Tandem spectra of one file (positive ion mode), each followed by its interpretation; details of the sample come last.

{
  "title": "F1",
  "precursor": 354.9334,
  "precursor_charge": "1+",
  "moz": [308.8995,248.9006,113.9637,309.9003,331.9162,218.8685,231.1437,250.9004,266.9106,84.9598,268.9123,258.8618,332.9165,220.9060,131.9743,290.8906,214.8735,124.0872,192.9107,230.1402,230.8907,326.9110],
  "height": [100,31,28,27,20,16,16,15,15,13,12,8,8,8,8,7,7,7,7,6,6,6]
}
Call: Reads as inorganic or metal-containing ion. (p = 0.80). Eluted at 7.8 min.

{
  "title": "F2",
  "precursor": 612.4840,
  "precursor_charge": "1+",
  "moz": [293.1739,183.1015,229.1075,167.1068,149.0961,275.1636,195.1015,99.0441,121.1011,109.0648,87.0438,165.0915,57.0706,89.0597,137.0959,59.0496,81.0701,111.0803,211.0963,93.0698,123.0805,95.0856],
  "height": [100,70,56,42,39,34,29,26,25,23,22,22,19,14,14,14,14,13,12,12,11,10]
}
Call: Main product ions: 293.1739 C17H25O4+, 229.1075 C11H17O5+, 183.1015 C10H15O3+, 167.1068 C10H15O2+. Tentative composition C35H66NO7+. (p = 0.58). Eluted at 6.0 min.

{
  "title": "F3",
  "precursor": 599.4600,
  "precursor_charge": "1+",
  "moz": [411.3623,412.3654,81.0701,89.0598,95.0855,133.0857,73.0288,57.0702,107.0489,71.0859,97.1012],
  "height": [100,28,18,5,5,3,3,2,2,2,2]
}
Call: Fragments with one fitting formula: 95.0855 C7H11+, 89.0598 C4H9O2+, 81.0701 C6H9+. No formula scored well. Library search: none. Eluted at 6.2 min.

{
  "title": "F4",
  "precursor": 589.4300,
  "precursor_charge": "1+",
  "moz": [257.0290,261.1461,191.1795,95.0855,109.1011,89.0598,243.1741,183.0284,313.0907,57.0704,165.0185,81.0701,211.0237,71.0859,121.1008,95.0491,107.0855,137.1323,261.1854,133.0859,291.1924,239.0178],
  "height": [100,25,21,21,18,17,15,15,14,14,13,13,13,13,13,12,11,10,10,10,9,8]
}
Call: Fragments with one fitting formula: 137.1323 C10H17+, 109.1011 C8H13+, 107.0855 C8H11+, 95.0855 C7H11+, 89.0598 C4H9O2+, 81.0701 C6H9+, 71.0859 C5H11+, 57.0704 C4H9+. Often a marker: 89.0598 (polyethylene glycol unit); isomers are possible. No formula scored well. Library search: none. Eluted at 5.4 min.

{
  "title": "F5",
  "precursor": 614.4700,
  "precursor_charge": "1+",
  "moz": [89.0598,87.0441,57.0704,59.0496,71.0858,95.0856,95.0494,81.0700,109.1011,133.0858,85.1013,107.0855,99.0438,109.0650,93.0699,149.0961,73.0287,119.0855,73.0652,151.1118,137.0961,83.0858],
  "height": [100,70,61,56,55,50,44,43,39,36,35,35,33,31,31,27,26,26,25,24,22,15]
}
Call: Fragments with one fitting formula: 95.0856 C7H11+, 95.0494 C6H7O+, 89.0598 C4H9O2+, 87.0441 C4H7O2+, 81.0700 C6H9+, 71.0858 C5H11+, 59.0496 C3H7O+, 57.0704 C4H9+. Often a marker: 89.0598 (polyethylene glycol unit); isomers are possible. No formula scored well. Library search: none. Eluted at 5.5 min.

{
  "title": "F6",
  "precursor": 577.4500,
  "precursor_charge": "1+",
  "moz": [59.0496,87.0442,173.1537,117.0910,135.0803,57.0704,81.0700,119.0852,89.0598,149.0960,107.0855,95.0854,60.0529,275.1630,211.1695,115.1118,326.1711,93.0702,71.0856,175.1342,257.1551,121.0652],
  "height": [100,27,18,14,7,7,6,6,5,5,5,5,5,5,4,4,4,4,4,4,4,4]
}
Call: Fragments with one fitting formula: 119.0852 C9H11+, 89.0598 C4H9O2+, 87.0442 C4H7O2+, 81.0700 C6H9+, 59.0496 C3H7O+, 57.0704 C4H9+. Formula candidates: C32H65O6S+ (90% of fragment height). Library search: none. Eluted at 5.9 min.

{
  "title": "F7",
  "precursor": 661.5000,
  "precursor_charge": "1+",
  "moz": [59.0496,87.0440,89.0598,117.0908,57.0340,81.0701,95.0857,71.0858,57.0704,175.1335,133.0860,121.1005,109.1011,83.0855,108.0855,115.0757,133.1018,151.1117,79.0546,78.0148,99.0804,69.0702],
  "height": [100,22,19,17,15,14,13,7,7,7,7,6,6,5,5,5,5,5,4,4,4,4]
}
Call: Fragments with one fitting formula: 95.0857 C7H11+, 89.0598 C4H9O2+, 87.0440 C4H7O2+, 81.0701 C6H9+, 71.0858 C5H11+, 59.0496 C3H7O+, 57.0704 C4H9+, 57.0340 C3H5O+. Often a marker: 89.0598 (polyethylene glycol unit); isomers are possible. Formula candidates: C35H69N2O9+ (93% of fragment height); C40H69O7+ (93% of fragment height). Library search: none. Eluted at 5.7 min.

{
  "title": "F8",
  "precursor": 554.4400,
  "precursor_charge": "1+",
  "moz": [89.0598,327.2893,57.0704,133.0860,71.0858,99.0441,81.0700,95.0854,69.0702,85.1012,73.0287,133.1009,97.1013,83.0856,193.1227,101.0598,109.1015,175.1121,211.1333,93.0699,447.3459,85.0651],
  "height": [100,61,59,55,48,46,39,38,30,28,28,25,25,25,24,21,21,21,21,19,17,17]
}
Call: Fragments with one fitting formula: 95.0854 C7H11+, 89.0598 C4H9O2+, 85.1012 C6H13+, 81.0700 C6H9+, 73.0287 C3H5O2+, 71.0858 C5H11+, 69.0702 C5H9+, 57.0704 C4H9+. Often a marker: 89.0598 (polyethylene glycol unit); isomers are possible. No formula scored well. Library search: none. Eluted at 5.4 min.

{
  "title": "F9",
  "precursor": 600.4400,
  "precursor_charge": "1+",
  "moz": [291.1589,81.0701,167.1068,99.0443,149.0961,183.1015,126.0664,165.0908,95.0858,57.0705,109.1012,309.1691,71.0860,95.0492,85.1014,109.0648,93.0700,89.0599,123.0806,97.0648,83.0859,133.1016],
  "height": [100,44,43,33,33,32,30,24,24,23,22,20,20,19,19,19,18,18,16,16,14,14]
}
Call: Fragments with one fitting formula: 109.1012 C8H13+, 99.0443 C5H7O2+, 95.0858 C7H11+, 93.0700 C7H9+, 85.1014 C6H13+, 81.0701 C6H9+, 71.0860 C5H11+, 57.0705 C4H9+. No formula scored well. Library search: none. Eluted at 5.6 min.

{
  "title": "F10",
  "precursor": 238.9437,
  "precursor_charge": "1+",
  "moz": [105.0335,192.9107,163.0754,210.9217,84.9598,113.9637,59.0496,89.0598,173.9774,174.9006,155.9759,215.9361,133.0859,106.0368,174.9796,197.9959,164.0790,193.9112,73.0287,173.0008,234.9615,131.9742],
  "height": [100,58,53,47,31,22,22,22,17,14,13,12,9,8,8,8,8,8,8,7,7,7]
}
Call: Reads as inorganic or metal-containing ion. (p = 0.80). Eluted at 7.8 min.

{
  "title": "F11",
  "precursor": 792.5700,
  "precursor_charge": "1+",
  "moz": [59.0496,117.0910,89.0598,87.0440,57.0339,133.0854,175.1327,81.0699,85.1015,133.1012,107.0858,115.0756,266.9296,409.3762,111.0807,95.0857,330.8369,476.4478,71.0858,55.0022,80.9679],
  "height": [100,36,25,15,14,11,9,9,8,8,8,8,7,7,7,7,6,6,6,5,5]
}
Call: Fragments with one fitting formula: 115.0756 C6H11O2+, 107.0858 C8H11+, 89.0598 C4H9O2+, 87.0440 C4H7O2+, 85.1015 C6H13+, 81.0699 C6H9+, 59.0496 C3H7O+, 57.0339 C3H5O+. Often a marker: 89.0598 (polyethylene glycol unit); isomers are possible. No formula scored well. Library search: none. Eluted at 5.8 min.

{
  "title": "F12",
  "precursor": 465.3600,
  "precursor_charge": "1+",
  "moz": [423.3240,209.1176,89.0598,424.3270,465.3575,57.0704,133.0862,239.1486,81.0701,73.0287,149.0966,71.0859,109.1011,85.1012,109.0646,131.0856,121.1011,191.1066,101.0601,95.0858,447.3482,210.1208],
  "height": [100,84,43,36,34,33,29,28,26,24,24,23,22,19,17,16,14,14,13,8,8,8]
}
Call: Fragments with one fitting formula: 131.0856 C10H11+, 109.1011 C8H13+, 89.0598 C4H9O2+, 85.1012 C6H13+, 81.0701 C6H9+, 73.0287 C3H5O2+, 71.0859 C5H11+, 57.0704 C4H9+. Often a marker: 89.0598 (polyethylene glycol unit); isomers are possible. No formula scored well. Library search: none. Eluted at 5.5 min.

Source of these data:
Source: Homo sapiens
MS platform: Q Exactive
This injection: time: day 4; method: C18 reverse phase, positive ESI, Q Exactive; material: arm skin swab; extract: ethanol-water (9:1)
Keywords: SEED, untargeted metabolomics, fecal
